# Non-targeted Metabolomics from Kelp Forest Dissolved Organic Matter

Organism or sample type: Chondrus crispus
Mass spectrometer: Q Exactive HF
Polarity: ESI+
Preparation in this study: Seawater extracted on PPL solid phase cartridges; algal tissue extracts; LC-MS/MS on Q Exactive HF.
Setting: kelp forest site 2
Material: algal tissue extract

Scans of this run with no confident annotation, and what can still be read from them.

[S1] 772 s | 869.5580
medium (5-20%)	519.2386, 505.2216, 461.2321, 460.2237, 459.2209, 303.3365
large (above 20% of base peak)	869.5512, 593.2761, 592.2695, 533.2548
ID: Ion formula probably C55H73N4O5+. Estimated probability 0.51.
Peak assignments: 459.2209 = C32H29NO2+•; 460.2237 = C27H30N3O4+; 533.2548 = C33H33N4O3+; 592.2695 = C35H36N4O5+•; 593.2761 = C35H37N4O5+; 869.5512 = precursor
Possible structures for C55H72N4O5 [M+H]+ (probability): C=Cc1c(C)c2cc3nc(c4c5[nH]c(cc6nc(cc1[nH]2)C(C)=C6CC)c(C)c5C(=O)C4C(=O)OC)C(CCC(=O)OCC=C(C)CCC=C(C)CCCC(C)CCCC(C)C)C3C (in silico) 13%; none of these 87%

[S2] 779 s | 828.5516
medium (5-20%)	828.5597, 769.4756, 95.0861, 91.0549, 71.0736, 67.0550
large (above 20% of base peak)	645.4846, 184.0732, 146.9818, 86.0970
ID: C46H80NNaO8P+; most likely C46H80NO8P as [M+Na]+. No structure assigned. Estimated probability 0.83.
Peak assignments: 67.0550 = C5H7+; 86.0970 = C5H12N+; 91.0549 = C7H7+; 95.0861 = C7H11+; 146.9818 = C2H5NaO4P+; 645.4846 = C34H71NaO7P+; 828.5597 = precursor

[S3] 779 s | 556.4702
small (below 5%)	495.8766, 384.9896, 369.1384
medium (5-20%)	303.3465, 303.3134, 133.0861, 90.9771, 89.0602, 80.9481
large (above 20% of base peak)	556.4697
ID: The ion is C34H63NNaO3+. Another ion of the same compound would help confirm this.

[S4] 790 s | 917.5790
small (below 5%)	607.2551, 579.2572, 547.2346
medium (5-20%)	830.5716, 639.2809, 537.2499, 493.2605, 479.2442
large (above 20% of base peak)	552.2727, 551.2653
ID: Ion formula probably C56H77N4O7+. Estimated probability 0.68.
Peak assignments: 537.2499 = C32H33N4O4+; 551.2653 = C33H35N4O4+; 552.2727 = C30H38N3O7+
Possible structures for C56H76N4O7 [M+H]+ (probability): C=Cc1c(C)c2cc3nc(c4c5nc(cc6[nH]c(cc1[nH]2)c(C)c6CC)C(C)=C5C(=O)OC4(OC)C(=O)OC)C(CCC(=O)OCC=C(C)CCCC(C)CCCC(C)CCCC(C)C)C3C 17%; C=Cc1c2[nH]c(c1C)C=C1N=C(C(=C(O)C(=O)OC)C3=NC(=CC4=NC(=C2)C(C)=C4CC)C(C)=C3C(=O)OC)C(CCC(=O)OCC=C(C)CCCC(C)CCCC(C)CCCC(C)C)C1C 6%; none of these 77%

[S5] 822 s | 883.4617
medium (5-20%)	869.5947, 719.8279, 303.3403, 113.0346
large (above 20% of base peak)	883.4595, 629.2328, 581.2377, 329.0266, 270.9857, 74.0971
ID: Fragments with one fitting formula: 113.0346 C4H5N2O2+, 74.0971 C4H12N+.

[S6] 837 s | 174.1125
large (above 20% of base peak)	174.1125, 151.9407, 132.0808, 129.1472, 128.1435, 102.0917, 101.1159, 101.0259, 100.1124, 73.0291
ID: Ion formula probably C8H16NO3+. This scan alone may not settle the call.

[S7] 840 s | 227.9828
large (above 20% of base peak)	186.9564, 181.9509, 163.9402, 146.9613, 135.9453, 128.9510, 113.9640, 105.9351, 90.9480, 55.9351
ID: Likely inorganic or metal-containing ion. Estimated probability 0.80.

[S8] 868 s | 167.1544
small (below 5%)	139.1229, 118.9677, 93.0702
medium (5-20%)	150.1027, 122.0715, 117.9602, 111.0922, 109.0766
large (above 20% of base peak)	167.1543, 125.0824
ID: Ion formula probably C10H19N2+. The call may need more than this one scan. Much of the strong signal is not assigned to this ion.

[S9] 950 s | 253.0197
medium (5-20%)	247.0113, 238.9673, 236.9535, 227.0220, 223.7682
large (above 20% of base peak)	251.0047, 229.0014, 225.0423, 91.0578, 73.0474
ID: Probably not a sample metabolite as such: iron adduct ion, FeC7H17O4S+. Estimated probability 0.92.

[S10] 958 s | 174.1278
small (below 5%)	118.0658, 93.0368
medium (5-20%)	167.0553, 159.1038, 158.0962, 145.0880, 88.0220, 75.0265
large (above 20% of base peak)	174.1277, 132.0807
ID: Tentatively 2,2,4-Trimethyl-1,2-dihydroquinoline, CC1=CC(C)(C)Nc2ccccc21 or a related isomer (C12H15N, [M+H]+). Estimated probability 0.61.
Peak assignments: 118.0658 = C8H8N+ loss of C4H8; 132.0807 = C9H10N+ loss of C3H6; 145.0880 = C10H11N+•; 158.0962 = C11H12N+ loss of CH4; 159.1038 = C11H13N+•; 174.1277 = precursor
Possible structures for C12H15N [M+H]+ (probability): 2,2,4-Trimethyl-1,2-dihydroquinoline, CC1=CC(C)(C)Nc2ccccc21 40%; none of these 60%

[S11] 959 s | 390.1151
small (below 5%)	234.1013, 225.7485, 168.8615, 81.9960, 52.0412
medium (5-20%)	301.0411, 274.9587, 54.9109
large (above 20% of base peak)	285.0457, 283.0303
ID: Ranked ion formulas (unconfirmed): C23H20NO3S+ 0.08.
